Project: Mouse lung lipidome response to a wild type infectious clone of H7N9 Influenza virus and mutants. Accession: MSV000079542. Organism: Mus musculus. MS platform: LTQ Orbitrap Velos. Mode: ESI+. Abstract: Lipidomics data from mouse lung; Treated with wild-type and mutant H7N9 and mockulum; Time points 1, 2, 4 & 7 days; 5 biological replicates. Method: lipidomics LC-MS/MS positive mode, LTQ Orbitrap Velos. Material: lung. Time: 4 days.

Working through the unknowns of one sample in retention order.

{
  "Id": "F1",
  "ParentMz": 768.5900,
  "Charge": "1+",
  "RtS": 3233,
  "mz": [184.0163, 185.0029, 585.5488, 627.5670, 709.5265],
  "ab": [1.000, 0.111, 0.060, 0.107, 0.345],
  "assignment": ["C7H7NO3P+", "", "", "", ""]
}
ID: Tentatively the lipid PC 36:2 (C44H84NO8P, [M+H-H2O]+). This scan alone may not settle the call.

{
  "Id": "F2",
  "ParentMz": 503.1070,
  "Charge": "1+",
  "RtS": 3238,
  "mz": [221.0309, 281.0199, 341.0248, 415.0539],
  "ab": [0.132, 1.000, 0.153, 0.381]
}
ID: Likely siloxane background ion. This scan alone may not settle the call.

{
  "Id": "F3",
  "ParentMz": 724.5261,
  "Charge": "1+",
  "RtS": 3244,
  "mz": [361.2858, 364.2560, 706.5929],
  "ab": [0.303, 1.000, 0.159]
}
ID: Ion formula C41H75NO7P+; adduct and structure open.

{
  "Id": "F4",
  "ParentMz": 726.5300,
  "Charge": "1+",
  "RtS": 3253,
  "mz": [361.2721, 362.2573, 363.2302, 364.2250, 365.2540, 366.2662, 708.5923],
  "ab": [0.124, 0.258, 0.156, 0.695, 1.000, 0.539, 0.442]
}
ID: Tentative composition C41H75NO7P+. The selected precursor is its M+2 isotope peak.

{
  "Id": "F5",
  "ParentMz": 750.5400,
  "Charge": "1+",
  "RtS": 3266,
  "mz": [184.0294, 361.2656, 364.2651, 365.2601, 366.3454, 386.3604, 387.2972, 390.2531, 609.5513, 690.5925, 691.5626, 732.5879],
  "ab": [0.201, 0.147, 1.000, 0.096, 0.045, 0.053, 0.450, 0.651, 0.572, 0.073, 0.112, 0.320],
  "assignment": ["C8H9O3P+•", "", "C25H34NO+", "", "", "", "", "", "", "", "", ""]
}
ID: Tentative composition C43H77NO7P+. This scan alone may not settle the call.

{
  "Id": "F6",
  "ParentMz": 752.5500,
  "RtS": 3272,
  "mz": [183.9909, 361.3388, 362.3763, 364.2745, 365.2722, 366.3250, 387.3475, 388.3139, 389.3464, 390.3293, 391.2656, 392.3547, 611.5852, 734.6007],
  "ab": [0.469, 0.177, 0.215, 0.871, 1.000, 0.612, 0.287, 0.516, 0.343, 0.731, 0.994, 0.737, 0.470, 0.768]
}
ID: Tentative composition C43H77NO7P+. The selected precursor is its M+2 isotope peak.

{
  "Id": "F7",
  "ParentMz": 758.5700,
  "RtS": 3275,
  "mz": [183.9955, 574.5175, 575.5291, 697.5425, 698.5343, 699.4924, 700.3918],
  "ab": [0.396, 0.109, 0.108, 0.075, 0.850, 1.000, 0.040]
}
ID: Ion formula C42H81NO8P+; adduct and structure open. This scan alone may not settle the call.

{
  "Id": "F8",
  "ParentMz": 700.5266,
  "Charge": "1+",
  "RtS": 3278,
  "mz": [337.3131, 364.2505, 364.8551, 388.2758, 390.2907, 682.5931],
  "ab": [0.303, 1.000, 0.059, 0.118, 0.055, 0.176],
  "assignment": ["", "C21H34NO4+", "", "", "", ""]
}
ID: Ion formula C39H75NO7P+; adduct and structure open. Likely class: Glycerophospholipids. This scan alone may not settle the call.

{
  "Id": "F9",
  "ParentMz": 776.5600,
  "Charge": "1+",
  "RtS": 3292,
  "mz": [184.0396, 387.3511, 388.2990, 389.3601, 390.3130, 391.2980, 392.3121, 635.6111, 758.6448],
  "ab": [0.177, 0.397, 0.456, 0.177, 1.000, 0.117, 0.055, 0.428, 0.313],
  "assignment": ["C11H6NO2+", "C26H45NO+•", "", "", "C21H45NO3P+", "C21H44O4P+", "", "", ""]
}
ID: Probably PE 40:5, C45H80NO8P, as [M+H-H2O]+.

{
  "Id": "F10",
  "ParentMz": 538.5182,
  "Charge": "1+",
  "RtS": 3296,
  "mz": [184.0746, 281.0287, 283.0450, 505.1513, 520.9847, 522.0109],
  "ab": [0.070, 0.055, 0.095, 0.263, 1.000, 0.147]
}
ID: Tentative composition C34H68NO3+. This scan alone may not settle the call. Much of the strong signal is not assigned to this ion.

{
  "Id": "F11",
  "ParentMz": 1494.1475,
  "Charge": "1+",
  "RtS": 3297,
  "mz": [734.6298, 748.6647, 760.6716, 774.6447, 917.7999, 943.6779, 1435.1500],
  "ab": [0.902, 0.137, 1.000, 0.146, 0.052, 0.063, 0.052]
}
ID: Tentative composition C80H164N2NaO16P2+. Another ion of the same compound would help confirm this. Much of the strong signal is not assigned to this ion.

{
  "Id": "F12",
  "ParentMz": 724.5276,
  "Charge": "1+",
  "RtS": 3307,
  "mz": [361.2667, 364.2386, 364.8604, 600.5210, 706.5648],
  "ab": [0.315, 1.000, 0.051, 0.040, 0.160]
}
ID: Tentative composition C41H75NO7P+. Likely class: Glycerophospholipids.

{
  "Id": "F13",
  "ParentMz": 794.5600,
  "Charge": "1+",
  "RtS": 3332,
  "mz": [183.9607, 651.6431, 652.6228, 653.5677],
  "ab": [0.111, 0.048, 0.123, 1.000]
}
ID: Tentative composition C45H79NO8P+. Likely class: Glycerophospholipids. The selected precursor is its M+2 isotope peak.

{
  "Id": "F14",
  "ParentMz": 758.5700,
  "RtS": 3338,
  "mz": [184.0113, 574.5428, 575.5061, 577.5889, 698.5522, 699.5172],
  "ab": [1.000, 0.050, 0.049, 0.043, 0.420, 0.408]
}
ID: Ion formula C42H81NO8P+; adduct and structure open. This scan alone may not settle the call. Much of the strong signal is not assigned to this ion.

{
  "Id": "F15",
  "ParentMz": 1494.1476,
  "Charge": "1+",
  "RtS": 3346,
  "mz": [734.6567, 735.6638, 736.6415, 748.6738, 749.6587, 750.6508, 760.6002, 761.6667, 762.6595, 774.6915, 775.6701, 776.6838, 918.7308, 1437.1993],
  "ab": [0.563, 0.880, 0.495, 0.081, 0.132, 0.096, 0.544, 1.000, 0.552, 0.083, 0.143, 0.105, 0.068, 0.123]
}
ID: Tentative composition C80H164N2NaO16P2+. Another ion of the same compound would help confirm this. Much of the strong signal is not assigned to this ion.

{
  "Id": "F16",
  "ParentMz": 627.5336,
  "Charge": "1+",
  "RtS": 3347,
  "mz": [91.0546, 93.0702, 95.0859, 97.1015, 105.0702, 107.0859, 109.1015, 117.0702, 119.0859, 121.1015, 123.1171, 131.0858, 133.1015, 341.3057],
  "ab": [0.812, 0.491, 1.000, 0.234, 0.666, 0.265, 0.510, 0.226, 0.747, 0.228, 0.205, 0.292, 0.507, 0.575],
  "assignment": ["C7H7+", "C7H9+", "C7H11+", "C7H13+", "C8H9+", "C8H11+", "C8H13+", "C9H9+", "C9H11+", "C9H13+", "C9H15+", "C10H11+", "C10H13+", "C21H41O3+"]
}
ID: Tentative composition C41H71O4+.

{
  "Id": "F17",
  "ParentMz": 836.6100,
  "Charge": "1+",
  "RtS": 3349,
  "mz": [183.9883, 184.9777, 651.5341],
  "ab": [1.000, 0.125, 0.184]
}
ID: Tentative composition C44H86NO13+. This scan alone may not settle the call.

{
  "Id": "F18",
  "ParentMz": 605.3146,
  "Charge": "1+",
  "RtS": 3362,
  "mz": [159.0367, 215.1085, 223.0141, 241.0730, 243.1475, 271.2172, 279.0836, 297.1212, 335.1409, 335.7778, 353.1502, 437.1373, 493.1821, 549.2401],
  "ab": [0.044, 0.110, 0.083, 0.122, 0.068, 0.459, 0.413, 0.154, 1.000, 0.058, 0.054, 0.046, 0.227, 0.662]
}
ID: Ion formula C33H51O6P2+; adduct and structure open. This scan alone may not settle the call.

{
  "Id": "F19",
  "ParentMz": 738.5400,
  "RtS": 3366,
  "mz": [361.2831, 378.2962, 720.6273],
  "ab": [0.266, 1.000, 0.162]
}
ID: Tentative composition C42H77NO7P+. This scan alone may not settle the call.

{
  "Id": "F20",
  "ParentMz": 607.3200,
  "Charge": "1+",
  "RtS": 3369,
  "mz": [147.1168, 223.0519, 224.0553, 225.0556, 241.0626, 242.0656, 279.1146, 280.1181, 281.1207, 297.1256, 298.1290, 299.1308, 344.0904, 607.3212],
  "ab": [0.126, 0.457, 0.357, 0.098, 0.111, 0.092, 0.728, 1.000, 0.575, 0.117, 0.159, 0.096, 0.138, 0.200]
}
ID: Tentative composition C33H51O6P2+. The selected precursor is its M+2 isotope peak.

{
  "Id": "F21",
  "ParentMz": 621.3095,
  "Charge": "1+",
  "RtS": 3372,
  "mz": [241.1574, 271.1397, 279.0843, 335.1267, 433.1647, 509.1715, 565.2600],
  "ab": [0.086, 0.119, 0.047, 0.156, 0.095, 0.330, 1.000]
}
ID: Ion formula C33H51O7P2+; adduct and structure open. This scan alone may not settle the call.

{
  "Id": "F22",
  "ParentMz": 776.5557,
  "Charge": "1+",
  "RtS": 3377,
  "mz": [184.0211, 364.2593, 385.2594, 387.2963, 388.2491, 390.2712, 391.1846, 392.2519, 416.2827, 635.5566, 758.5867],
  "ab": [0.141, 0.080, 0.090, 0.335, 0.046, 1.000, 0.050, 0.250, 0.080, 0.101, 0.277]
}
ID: Tentative composition C45H79NO7P+. This scan alone may not settle the call.

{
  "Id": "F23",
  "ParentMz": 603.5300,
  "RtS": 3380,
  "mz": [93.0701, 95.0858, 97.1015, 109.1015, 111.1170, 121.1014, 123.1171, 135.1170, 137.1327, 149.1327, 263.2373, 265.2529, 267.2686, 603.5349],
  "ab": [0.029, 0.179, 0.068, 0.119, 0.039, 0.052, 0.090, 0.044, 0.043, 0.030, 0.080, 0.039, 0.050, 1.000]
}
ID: Low-mass fragments fit 149.1327 C11H17+, 137.1327 C10H17+, 135.1170 C10H15+, 123.1171 C9H15+, 121.1014 C9H13+, 111.1170 C8H15+, 109.1015 C8H13+, 97.1015 C7H13+, 95.0858 C7H11+, 93.0701 C7H9+.

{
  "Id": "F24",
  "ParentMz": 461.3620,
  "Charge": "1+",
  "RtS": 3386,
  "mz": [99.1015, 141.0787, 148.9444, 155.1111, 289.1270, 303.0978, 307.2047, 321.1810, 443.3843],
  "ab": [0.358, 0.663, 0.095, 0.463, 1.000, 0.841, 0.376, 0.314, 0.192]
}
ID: Tentative composition C29H49O4+. This scan alone may not settle the call. Much of the strong signal is not assigned to this ion.

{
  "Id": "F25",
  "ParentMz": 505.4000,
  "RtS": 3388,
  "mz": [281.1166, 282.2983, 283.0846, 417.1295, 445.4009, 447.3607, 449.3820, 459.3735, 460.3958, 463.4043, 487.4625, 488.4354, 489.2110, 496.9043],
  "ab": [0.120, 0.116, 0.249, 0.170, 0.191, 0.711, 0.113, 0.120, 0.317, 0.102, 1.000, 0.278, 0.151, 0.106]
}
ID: Ion formula C30H53N2O4+; adduct and structure open. This scan alone may not settle the call.

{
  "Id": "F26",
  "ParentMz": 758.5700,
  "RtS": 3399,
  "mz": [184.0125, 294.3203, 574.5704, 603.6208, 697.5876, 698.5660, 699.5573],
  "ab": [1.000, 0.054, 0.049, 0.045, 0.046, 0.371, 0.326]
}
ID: Probably PC 34:2, C42H80NO8P, as [M+H]+. This scan alone may not settle the call.

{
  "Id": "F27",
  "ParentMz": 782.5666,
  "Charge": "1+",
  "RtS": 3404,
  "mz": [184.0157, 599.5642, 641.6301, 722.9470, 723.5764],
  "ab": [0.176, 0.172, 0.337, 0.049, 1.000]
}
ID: Tentative composition C42H82NNaO8P+.

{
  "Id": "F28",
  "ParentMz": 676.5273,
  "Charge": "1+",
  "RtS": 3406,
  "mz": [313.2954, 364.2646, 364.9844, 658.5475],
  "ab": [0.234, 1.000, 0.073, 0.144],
  "assignment": ["", "C25H34NO+", "", ""]
}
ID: Ion C37H75NO7P+, likely [M+H]+ of C37H74NO7P; structure open.

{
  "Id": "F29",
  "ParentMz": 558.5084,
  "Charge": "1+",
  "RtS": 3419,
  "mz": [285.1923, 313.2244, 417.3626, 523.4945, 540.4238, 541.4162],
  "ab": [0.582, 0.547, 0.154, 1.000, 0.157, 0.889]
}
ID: Tentative composition C33H68NO5+. This scan alone may not settle the call. Much of the strong signal is not assigned to this ion.
